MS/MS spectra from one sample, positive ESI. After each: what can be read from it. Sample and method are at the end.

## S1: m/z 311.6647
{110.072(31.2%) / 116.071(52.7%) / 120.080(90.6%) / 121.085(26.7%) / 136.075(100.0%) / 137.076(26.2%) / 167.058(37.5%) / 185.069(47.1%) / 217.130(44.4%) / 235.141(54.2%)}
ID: Unknown. Observed at 228 s.

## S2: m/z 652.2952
{116.070(79.8%) (C5H10NO2+) / 183.150(50.0%) (C10H19N2O+) / 197.132(35.3%) / 215.135(46.4%) / 217.132(44.1%) / 229.154(100.0%) / 244.129(35.1%) / 245.126(42.7%) / 539.205(40.6%) / 652.293(67.4%) (C31H43N5NaO9+ (precursor))}
ID: Tentative composition C31H43N5NaO9+. This ion alone may not settle the call. (p = 0.61). Observed at 250 s.

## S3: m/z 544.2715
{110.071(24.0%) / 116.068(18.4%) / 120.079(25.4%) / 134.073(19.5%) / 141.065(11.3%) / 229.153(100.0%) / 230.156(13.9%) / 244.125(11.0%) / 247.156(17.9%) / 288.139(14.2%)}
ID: Unknown. Observed at 252 s.

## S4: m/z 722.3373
{116.071(45.3%) (C5H10NO2+) / 136.076(69.9%) (C8H10NO+) / 200.089(22.5%) (C4H14N3O6+) / 217.133(72.6%) (C13H17N2O+) / 229.154(36.8%) (C11H21N2O3+) / 245.127(100.0%) / 263.138(49.2%) / 360.189(63.8%) / 460.206(25.1%) / 523.253(28.6%)}
ID: Likely formula C37H47N5O10 ([M+H]+, ion C37H48N5O10+). This scan alone may not settle the call. (p = 0.90). Observed at 253 s.

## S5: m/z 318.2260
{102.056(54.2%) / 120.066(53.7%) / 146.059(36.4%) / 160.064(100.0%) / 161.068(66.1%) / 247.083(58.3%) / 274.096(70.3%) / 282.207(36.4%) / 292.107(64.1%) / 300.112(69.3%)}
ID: Losses from the precursor: 2 H2O to 282.207. Low-mass fragments fit 102.056 C4H8NO2+. Observed at 256 s.

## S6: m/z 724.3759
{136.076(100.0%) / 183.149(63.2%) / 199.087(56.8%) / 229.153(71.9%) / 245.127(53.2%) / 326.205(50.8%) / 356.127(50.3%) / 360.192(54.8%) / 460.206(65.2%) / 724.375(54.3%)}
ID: Unknown. Observed at 256 s.

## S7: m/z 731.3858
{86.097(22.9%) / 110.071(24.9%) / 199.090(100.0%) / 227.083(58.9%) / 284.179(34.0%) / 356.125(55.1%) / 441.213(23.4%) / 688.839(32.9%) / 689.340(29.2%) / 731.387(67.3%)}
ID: Losses from the precursor: C3H6 to 689.340. Low-mass fragments fit 86.097 C5H12N+. Observed at 261 s.

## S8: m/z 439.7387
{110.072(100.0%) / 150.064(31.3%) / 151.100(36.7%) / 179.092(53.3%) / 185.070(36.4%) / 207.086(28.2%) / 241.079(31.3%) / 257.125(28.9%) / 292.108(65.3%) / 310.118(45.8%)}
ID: No confident match or formula. Observed at 276 s.

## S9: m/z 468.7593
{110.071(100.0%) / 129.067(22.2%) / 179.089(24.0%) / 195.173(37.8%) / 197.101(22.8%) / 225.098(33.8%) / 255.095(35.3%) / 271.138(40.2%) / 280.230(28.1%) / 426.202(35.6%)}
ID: Not annotated. Observed at 306 s.

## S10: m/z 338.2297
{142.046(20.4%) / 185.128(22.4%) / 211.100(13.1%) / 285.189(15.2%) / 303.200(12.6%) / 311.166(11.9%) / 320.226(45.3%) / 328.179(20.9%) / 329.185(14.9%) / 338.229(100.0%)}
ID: The ion is C17H33NNaO4+. This ion alone may not settle the call. Much of the strong signal is not assigned to this ion. Observed at 376 s.

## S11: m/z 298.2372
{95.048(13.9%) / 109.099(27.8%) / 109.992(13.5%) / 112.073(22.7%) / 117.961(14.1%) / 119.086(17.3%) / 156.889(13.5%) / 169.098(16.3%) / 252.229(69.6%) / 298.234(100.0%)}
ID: Tentative composition C17H32NO3+. This ion alone may not settle the call. Much of the strong signal is not assigned to this ion. Observed at 376 s.

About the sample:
Source given for the study: environmental samples
Acquired on: maXis
Preparation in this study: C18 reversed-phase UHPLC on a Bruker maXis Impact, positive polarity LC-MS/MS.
Setting: cave
Material: bacterial isolate
Dataset: Cave Bacteria Metabolic Profiling
MassIVE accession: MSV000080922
